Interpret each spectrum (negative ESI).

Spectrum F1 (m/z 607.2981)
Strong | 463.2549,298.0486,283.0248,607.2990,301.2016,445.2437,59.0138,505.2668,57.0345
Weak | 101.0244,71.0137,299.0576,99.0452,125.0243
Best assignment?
Formula candidates: C28H47O14- (score 0.71, explains 93%). Assuming C28H47O14-: fragment formulas: 463.2549 C22H39O10-, 301.2016 C16H29O5-. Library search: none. Collision energy 27.5.

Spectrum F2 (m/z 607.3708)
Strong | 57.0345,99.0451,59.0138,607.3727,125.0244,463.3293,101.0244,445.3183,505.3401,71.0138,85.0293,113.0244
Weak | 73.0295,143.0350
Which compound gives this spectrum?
Losses from the precursor: C6H10O5 to 445.3183. Fragments with one fitting formula: 99.0451 C5H7O2-, 59.0138 C2H3O2-, 57.0345 C3H5O-. Formula candidates: C30H55O12- (score 0.56, explains 98%); C31H51N4O8- (score 0.44, explains 100%). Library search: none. Collision energy 27.5.

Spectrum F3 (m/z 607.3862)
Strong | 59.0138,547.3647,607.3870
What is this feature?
Losses from the precursor: C2H4O2 to 547.3647. Tentative composition C34H55O9-. Estimated probability 0.73. Collision energy 27.5.

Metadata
Study organism: Astragalus membranaceus
Mass spectrometer: Q Exactive
Title: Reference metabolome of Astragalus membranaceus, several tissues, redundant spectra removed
